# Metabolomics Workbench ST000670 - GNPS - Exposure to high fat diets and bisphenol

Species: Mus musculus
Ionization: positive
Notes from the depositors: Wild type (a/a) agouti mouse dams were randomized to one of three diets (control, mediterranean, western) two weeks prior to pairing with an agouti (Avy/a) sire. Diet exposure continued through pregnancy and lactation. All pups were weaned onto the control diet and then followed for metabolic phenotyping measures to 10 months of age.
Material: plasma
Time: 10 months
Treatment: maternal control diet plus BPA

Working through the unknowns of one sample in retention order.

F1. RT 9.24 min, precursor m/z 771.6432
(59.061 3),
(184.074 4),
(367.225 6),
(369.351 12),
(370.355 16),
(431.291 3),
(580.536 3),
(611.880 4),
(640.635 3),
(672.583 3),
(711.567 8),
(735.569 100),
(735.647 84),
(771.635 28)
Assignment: Tentative composition C44H88N2O6P+. A better scan would help confirm this. Some main peaks are unassigned, so the spectrum may be mixed.

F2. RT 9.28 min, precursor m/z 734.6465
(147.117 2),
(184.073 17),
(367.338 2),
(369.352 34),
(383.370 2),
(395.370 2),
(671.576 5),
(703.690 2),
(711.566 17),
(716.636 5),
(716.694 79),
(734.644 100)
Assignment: Ion formula C49H84NO3+; adduct and structure open. A better scan would help confirm this.

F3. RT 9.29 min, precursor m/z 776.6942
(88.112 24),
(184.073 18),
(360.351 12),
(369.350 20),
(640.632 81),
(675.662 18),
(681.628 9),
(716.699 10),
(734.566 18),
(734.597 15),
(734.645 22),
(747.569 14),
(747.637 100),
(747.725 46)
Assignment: Losses from the precursor: C3H6 to 734.645. By mass alone: 88.112 C5H14N+. No formula scored well. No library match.

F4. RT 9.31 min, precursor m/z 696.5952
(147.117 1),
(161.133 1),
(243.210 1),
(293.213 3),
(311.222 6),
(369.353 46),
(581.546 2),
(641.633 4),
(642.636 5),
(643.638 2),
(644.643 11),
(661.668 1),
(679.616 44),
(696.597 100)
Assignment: Likely formula C45H74O4 ([M+NH4]+, ion C45H78NO4+).

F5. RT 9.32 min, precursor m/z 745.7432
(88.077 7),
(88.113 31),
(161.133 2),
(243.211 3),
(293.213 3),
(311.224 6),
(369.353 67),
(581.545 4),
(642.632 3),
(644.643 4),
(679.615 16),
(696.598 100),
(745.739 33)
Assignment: By mass alone: 88.113 C5H14N+, 88.077 C4H10NO+. No formula scored well. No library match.

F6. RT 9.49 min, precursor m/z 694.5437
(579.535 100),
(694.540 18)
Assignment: Tentative composition C37H77NO8P+. A better scan would help confirm this.

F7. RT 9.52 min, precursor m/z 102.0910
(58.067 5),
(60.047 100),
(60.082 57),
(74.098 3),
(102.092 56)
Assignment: Tentative composition C5H12NO+.

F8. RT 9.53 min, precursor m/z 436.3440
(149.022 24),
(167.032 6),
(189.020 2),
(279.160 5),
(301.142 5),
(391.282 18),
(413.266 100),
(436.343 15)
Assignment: Ion formula C26H46NO4+; adduct and structure open. A better scan would help confirm this. Some main peaks are unassigned, so the spectrum may be mixed.

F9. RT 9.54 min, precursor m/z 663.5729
(147.118 4),
(161.131 4),
(179.143 3),
(257.225 4) "C19H29+",
(277.216 13) "C18H29O2+",
(295.227 34) "C18H31O3+",
(363.173 5),
(369.351 100) "C27H45+",
(413.266 7),
(436.337 3),
(475.292 5),
(492.404 21),
(576.423 3),
(663.574 31) "C45H75O3+ (precursor)"
Assignment: Likely formula C45H74O3 ([M+H]+, ion C45H75O3+). Likely class: Steroids and steroid derivatives.
Ranked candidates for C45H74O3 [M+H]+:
- CCCCCc1oc(CCCCCCC(=O)OC2CCC3(C)C(=CCC4C3CCC3(C)C(C(C)CCCC(C)C)CCC43)C2)c(C)c1C, p=0.14
- something else, p=0.86

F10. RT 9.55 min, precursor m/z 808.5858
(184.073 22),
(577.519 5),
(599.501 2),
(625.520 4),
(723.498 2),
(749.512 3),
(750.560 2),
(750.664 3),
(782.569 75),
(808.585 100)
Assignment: Ion formula C44H84NNaO8P+; adduct and structure open.

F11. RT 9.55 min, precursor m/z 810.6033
(184.073 17) "C5H15NO4P+",
(577.522 1),
(625.519 1),
(749.512 1),
(751.522 1) "C43H76O8P+ (loss of C3H9N)",
(782.572 4) "C44H81NO8P+ (loss of C2H4)",
(807.999 1),
(808.584 15),
(810.603 100) "C46H85NO8P+ (precursor)"
Assignment: Likely formula C46H84NO8P ([M+H]+, ion C46H85NO8P+). Likely class: Glycerophospholipids.

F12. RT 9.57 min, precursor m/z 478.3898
(88.113 100) "C5H14N+",
(149.023 32) "C8H5O3+",
(167.033 2),
(391.284 5) "C24H39O4+ (loss of C5H13N)",
(478.387 27) "C29H52NO4+ (precursor)"
Assignment: Tentative composition C29H52NO4+. Possibly formed in the source.

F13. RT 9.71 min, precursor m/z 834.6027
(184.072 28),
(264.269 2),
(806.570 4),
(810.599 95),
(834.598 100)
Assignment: Ion formula C48H85NO8P+; adduct and structure open.

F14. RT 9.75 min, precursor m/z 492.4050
(60.082 3),
(102.128 100) "C6H16N+",
(363.171 4),
(419.234 3),
(475.297 5),
(478.390 27) "C29H52NO4+ (loss of CH2)",
(492.406 26) "C30H54NO4+ (precursor)"
Assignment: Tentative composition C30H54NO4+.

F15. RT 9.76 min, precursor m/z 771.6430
(59.062 15),
(239.133 2),
(251.045 2),
(307.109 4) "C18H15N2O3+",
(363.170 9) "C22H23N2O3+",
(419.236 5),
(475.292 8),
(478.390 6),
(492.177 2),
(492.405 29),
(535.346 3),
(689.584 2) "C47H77O3+ (loss of C4H6N2)",
(706.463 2),
(771.638 100) "C51H83N2O3+ (precursor)"
Assignment: Tentative composition C51H83N2O3+. This ion alone may not settle the call.

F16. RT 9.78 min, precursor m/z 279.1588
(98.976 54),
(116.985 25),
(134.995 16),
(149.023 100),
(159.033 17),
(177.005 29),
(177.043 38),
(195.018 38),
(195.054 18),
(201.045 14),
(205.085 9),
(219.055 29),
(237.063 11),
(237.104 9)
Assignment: Likely formula C16H22O4 ([M+H]+, ion C16H23O4+). Some main peaks are unassigned, so the spectrum may be mixed.

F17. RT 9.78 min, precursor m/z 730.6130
(135.117 3),
(147.114 5),
(161.133 4),
(189.164 3),
(219.056 3),
(287.272 3),
(327.233 5) "C22H31O2+",
(345.240 3),
(369.351 100) "C27H45+",
(515.408 4),
(515.431 4),
(712.566 3),
(713.575 7),
(730.611 47) "C49H80NO3+ (precursor)"
Assignment: Probably CE 22:6;O, C49H76O3, as [M+NH4]+.

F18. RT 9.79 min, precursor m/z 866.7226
(521.458 6) "C33H61O4+",
(545.458 13) "C35H61O4+",
(547.473 5) "C35H63O4+",
(569.457 4) "C37H61O4+",
(571.473 6) "C37H63O4+",
(573.486 3) "C37H65O4+",
(597.487 2) "C39H65O4+",
(599.505 9) "C39H67O4+",
(601.520 5) "C39H69O4+",
(623.505 3) "C41H67O4+",
(825.701 2) "C53H93O6+ (loss of C2H3N)",
(842.723 16),
(849.698 6) "C55H93O6+ (loss of NH3)",
(866.725 100) "C55H96NO6+ (precursor)"
Assignment: Ion formula C55H96NO6+; adduct and structure open. Likely class: Glycerolipids.

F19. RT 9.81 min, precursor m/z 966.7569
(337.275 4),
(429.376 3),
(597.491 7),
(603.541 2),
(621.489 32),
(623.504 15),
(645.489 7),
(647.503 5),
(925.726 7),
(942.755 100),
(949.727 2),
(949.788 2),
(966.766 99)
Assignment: No formula scored well. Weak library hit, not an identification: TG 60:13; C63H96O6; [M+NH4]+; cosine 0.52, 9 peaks.

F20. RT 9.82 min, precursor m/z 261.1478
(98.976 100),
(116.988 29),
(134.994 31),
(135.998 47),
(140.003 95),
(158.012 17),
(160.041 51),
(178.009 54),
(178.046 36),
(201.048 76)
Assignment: Tentative composition C16H21O3+. This ion alone may not settle the call.

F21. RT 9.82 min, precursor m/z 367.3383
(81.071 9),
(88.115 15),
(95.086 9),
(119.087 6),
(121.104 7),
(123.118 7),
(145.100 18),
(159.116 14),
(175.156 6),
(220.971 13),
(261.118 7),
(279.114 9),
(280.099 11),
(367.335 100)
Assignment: Tentative composition C27H43+. A better scan would help confirm this.

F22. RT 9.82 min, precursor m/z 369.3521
(119.084 4),
(121.102 4) "C9H13+",
(123.117 4) "C9H15+",
(133.101 4) "C10H13+",
(135.115 8),
(147.117 11) "C11H15+",
(149.133 5) "C11H17+",
(161.131 14),
(175.147 6) "C13H19+ (loss of C14H26)",
(189.164 5) "C14H21+ (loss of C13H24)",
(219.211 4) "C16H27+ (loss of C11H18)",
(352.244 5),
(367.337 9),
(369.351 100) "C27H45+ (precursor)"
Assignment: Ion formula C27H45+; adduct and structure open. Likely class: Steroids and steroid derivatives. Possibly formed in the source.

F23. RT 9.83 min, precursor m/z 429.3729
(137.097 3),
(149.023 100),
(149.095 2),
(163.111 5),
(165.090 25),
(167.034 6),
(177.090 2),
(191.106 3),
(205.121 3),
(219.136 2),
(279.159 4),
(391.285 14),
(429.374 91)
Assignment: Ion formula C29H49O2+; adduct and structure open. A better scan would help confirm this.

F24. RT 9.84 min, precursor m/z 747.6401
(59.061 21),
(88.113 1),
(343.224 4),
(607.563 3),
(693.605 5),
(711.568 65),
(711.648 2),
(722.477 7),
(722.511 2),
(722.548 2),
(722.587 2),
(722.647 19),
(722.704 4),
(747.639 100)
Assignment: Ion formula C49H83N2O3+; adduct and structure open. This ion alone may not settle the call.

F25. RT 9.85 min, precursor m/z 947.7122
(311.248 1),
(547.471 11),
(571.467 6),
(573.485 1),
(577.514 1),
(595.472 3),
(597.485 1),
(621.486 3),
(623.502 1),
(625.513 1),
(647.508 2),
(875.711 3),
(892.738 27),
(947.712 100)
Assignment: Tentative composition C61H96NaO6+.

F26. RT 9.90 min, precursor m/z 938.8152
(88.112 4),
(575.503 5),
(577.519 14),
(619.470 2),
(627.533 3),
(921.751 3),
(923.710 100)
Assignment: Tentative composition C60H108NO6+. A better scan would help confirm this. Some main peaks are unassigned, so the spectrum may be mixed.

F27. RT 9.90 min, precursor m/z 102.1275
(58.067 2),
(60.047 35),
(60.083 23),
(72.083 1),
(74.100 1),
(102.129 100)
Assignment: Tentative composition C6H16N+.

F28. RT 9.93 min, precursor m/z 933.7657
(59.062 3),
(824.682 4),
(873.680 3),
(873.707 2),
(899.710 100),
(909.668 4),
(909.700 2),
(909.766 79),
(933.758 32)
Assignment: Tentative composition C59H101N2O6+. This ion alone may not settle the call.

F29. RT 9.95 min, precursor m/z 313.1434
(88.113 8),
(91.054 89) "C7H7+",
(149.022 100) "C8H5O3+ (loss of C11H16O)",
(205.085 34) "C12H13O3+ (loss of C7H8O)",
(222.118 4)
Assignment: [M+H]+ of C19H20O4; probably Benzyl butyl phthalate, CCCCOC(=O)c1ccccc1C(=O)OCc1ccccc1 or a near isomer. Likely class: Benzene and substituted derivatives.
Ranked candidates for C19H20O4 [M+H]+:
- Benzyl butyl phthalate, CCCCOC(=O)c1ccccc1C(=O)OCc1ccccc1, p=0.45
- something else, p=0.55
